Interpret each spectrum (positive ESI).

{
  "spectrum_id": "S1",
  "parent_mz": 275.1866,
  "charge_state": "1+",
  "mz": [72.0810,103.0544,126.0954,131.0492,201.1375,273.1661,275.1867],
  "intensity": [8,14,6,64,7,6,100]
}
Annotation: Ion C15H23N4O+, likely [M+H]+ of C15H22N4O; structure open. A better scan would help confirm this. (p = 0.86). It comes off at 525 s.
Structure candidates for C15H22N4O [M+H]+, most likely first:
  CNC(=N)NCCCCNC(=O)C=Cc1ccccc1 (in silico): 0.17
  something else: 0.83
Fragment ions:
  72.0810 C4H10N+
  103.0544 C8H7+ (loss of C7H16N4O)
  131.0492 C9H7O+ (loss of C6H16N4)
  275.1867 C15H23N4O+ precursor

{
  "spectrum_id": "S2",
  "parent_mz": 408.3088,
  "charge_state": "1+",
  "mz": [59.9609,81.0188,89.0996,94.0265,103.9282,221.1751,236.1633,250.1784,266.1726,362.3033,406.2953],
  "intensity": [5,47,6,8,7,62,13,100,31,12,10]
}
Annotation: Losses from the precursor: CH2O2 to 362.3033. Candidate ion formulas, none certain: C22H43NNaO4+ 0.11. It comes off at 1215 s.

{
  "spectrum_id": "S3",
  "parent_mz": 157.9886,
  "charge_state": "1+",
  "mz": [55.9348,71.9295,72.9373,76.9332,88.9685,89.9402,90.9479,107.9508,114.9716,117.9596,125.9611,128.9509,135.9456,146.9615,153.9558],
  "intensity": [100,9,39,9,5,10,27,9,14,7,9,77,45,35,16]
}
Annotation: Likely inorganic or metal-containing ion. (p = 0.80). It comes off at 1460 s.

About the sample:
Species: Camellia sinensis
MS platform: Thermo Q-Exactive Focus
This injection: material: dark tea leaves
Project: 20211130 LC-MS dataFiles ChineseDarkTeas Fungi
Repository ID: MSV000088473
